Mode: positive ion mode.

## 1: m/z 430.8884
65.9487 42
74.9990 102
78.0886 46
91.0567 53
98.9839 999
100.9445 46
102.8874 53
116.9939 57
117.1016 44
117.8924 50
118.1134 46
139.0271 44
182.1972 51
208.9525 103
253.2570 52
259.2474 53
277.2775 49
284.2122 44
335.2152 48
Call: Reads as inorganic or metal-containing ion. This scan alone may not settle the call. Eluted at 0.5 min.

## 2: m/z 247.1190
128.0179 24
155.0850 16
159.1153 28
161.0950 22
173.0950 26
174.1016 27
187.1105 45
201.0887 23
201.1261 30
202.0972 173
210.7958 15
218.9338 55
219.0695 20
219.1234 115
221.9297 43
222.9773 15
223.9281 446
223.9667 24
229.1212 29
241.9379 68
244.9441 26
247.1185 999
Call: Composition C12H15N4O2+; not identified further. This scan alone may not settle the call. Eluted at 0.6 min.

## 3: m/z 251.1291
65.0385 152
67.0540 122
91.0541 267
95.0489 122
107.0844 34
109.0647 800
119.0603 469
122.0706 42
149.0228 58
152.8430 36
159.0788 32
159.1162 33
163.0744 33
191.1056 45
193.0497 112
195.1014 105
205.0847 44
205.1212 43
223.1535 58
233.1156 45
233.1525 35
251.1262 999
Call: Low-mass fragments fit 119.0603 C7H7N2+, 109.0647 C7H9O+, 95.0489 C6H7O+, 91.0541 C7H7+, 67.0540 C5H7+, 65.0385 C5H5+. Often a marker: 91.0541 (benzyl or tropylium); isomers are possible. Formula: undetermined. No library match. Eluted at 1.0 min.

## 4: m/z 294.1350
55.0177 29
65.0385 206 C5H5+
67.0541 142 C5H7+
91.0541 458 C7H7+
95.0490 103 C6H7O+ (loss of C10H9N5)
106.0651 21
109.0647 999 C7H9O+ (loss of C9H7N5)
110.0681 24
119.0604 424 C7H7N2+ (loss of C9H9N3O)
234.1130 24
251.1290 38
276.1230 34
294.1349 458 C16H16N5O+ precursor
Call: Best ion formula, uncertain: C16H16N5O+. Eluted at 5.9 min.

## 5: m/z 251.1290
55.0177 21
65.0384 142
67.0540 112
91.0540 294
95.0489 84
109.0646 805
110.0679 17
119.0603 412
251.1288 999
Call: Low-mass fragments fit 119.0603 C7H7N2+, 109.0646 C7H9O+, 95.0489 C6H7O+, 91.0540 C7H7+, 67.0540 C5H7+, 65.0384 C5H5+. Often a marker: 91.0540 (benzyl or tropylium); isomers are possible. Formula: undetermined. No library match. Eluted at 6.2 min.

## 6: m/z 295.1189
55.0178 25
65.0384 189 C5H5+
67.0540 146 C5H7+
79.0541 25
91.0540 480 C7H7+
92.0574 23
95.0490 111 C6H7O+
106.0650 373 C7H8N+ (loss of C9H7N3O2)
109.0647 999 C7H9O+ (loss of C9H6N4O)
110.0680 44
119.0603 384 C7H7N2+ (loss of C9H8N2O2)
295.1185 517 C16H15N4O2+ precursor
Call: C16H15N4O2+; most likely C16H14N4O2 as [M+H]+. No structure assigned. Eluted at 7.1 min.

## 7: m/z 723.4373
69.9132 39
87.0439 229 C4H7O2+
89.0594 999 C4H9O2+
99.8656 31
107.0694 61 C4H11O3+
131.0695 40 C6H11O3+
133.0858 435 C6H13O3+
138.1452 34
160.0354 34
162.8773 31
192.9549 38
374.7908 37
429.0151 32
459.2923 36
501.5785 32
554.5332 35
570.7243 37
628.8298 36
677.5273 52
720.3060 34
720.4323 41
Call: Best ion formula, uncertain: C32H67O17+. Another ion of the same compound would help confirm this. Eluted at 7.9 min.

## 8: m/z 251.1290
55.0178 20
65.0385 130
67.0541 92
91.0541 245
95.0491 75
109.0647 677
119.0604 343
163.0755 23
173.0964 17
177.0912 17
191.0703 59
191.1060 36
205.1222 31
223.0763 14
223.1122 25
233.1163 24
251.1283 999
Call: Low-mass fragments fit 119.0604 C7H7N2+, 109.0647 C7H9O+, 95.0491 C6H7O+, 91.0541 C7H7+, 67.0541 C5H7+, 65.0385 C5H5+. Often a marker: 91.0541 (benzyl or tropylium); isomers are possible. Formula: undetermined. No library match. Eluted at 8.0 min.

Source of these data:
Source given for the study: environmental samples
Instrument: Q Exactive
Preparation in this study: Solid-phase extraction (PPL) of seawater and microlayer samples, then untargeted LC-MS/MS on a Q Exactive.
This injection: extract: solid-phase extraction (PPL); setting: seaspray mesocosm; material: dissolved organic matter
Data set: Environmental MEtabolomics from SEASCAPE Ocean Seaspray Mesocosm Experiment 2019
